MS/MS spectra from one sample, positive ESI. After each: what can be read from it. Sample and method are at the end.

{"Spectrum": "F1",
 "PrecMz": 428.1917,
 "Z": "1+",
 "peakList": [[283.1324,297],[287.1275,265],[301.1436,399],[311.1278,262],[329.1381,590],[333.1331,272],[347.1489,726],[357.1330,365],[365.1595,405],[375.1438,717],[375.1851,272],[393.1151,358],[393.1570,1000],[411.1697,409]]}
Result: Likely formula C20H26O9 ([M+NH4]+, ion C20H30NO9+). Estimated probability 0.97. Retention 5.1 min.
Peak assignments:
- 283.1324: C18H19O3+
- 287.1275: C17H19O4+
- 301.1436: C18H21O4+
- 311.1278: C19H19O4+
- 329.1381: C19H21O5+
- 333.1331: C18H21O6+
- 347.1489: C19H23O6+
- 357.1330: C20H21O6+
- 365.1595: C19H25O7+
- 375.1438: C20H23O7+

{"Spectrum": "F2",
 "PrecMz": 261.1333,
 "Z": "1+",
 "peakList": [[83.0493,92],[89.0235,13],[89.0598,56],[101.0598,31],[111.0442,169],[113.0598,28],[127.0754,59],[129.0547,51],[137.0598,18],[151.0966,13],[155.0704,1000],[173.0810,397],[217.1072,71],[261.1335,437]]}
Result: Likely magnesium adduct ion: MgC12H19N3O2+. Estimated probability 0.65. Retention 5.2 min.

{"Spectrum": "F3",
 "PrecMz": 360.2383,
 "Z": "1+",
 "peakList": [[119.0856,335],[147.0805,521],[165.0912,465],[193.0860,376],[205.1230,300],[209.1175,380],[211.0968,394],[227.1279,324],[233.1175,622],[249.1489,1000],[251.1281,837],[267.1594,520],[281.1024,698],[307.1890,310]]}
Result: Likely formula C18H30O6 ([M+NH4]+, ion C18H34NO6+). Estimated probability 0.89. Retention 5.3 min.
Peak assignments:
- 119.0856: C9H11+
- 147.0805: C10H11O+
- 165.0912: C10H13O2+
- 193.0860: C11H13O3+
- 227.1279: C12H19O4+
- 249.1489: C15H21O3+
- 267.1594: C15H23O4+

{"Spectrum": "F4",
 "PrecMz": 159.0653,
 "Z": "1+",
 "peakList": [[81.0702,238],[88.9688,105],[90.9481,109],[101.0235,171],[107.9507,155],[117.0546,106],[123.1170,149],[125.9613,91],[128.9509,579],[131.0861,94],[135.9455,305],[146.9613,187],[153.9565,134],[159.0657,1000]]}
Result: Likely formula C7H10O4 ([M+H]+, ion C7H11O4+). Retention 5.4 min.

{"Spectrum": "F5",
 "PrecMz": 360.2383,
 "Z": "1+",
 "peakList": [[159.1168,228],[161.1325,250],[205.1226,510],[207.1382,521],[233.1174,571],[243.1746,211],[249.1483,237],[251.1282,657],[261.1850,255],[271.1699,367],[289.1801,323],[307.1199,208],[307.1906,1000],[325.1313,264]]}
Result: Likely formula C18H30O6 ([M+NH4]+, ion C18H34NO6+). Estimated probability 0.89. Retention 5.4 min.
Peak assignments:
- 159.1168: C12H15+
- 161.1325: C12H17+
- 243.1746: C17H23O+
- 249.1483: C15H21O3+
- 261.1850: C17H25O2+
- 271.1699: C18H23O2+
- 289.1801: C18H25O3+
- 307.1906: C18H27O4+

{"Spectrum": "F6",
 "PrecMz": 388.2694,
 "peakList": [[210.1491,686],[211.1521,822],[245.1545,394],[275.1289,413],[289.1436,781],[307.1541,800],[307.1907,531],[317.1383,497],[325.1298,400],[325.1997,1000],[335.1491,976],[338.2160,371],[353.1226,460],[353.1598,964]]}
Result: Best ion formula, uncertain: C20H38NO6+. Much of the strong signal is not assigned to this ion. Retention 5.5 min.

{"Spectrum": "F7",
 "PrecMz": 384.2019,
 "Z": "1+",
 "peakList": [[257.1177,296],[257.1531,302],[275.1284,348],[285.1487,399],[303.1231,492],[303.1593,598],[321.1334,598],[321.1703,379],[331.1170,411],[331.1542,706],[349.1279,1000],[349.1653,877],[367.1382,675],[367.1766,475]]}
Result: Likely formula C19H26O7 ([M+NH4]+, ion C19H30NO7+). Estimated probability 0.98. Retention 5.5 min.
Peak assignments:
- 257.1177: C16H17O3+
- 257.1531: C17H21O2+
- 275.1284: C16H19O4+
- 285.1487: C18H21O3+
- 303.1231: C17H19O5+
- 303.1593: C18H23O4+
- 321.1334: C17H21O6+
- 321.1703: C18H25O5+
- 331.1542: C19H23O5+
- 349.1653: C19H25O6+
- 367.1766: C19H27O7+

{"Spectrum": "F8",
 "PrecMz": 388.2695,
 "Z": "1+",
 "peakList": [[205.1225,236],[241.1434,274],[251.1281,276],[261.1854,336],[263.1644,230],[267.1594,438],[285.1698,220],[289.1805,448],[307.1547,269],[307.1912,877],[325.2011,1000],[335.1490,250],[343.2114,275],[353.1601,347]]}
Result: Formula candidates: C20H38NO6+, score 0.28. Mass differences fit C2H7N to 343.2114. Retention 5.6 min.

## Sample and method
Source given for the study: environmental samples
Mass spectrometer: Q Exactive
Sample: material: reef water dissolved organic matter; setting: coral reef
Data set: Moorea2021 Diel PearlJam Recharge
Accession: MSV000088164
